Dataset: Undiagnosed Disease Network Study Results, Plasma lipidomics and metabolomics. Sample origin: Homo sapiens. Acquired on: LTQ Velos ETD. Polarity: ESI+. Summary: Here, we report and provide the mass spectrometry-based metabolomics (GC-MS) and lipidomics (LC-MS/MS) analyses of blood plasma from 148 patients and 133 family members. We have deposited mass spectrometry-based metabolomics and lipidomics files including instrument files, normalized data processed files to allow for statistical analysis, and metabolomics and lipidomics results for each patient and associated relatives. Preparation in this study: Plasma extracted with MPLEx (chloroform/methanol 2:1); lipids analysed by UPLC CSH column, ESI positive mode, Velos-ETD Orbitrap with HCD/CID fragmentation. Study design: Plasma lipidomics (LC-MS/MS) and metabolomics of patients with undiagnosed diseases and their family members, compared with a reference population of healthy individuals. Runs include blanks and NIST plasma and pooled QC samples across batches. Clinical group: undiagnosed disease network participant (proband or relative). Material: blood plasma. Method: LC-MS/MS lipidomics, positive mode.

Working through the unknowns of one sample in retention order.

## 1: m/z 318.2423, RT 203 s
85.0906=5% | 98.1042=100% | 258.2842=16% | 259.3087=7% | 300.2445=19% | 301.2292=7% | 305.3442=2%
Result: Tentative composition C20H32NO2+. Some main peaks are unassigned, so the spectrum may be mixed.

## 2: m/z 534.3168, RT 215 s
104.1068=36% = C5H14NO+ | 146.9818=11% = C2H5NaO4P+ | 351.2501=17% = C19H36NaO4+ | 475.2427=100% = C21H41NaO8P+ | 534.3161=10% = C24H50NNaO8P+ precursor
Result: Tentatively the lipid LPC 16:0;O (C24H50NO8P, [M+Na]+). Another ion of the same compound would help confirm this. (p = 0.90)

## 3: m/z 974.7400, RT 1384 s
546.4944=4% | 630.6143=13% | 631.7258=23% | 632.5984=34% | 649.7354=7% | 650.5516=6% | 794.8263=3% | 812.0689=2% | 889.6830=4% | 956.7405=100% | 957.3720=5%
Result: Tentative composition C54H102NO13+. What was isolated is the M+2 isotope of that ion.
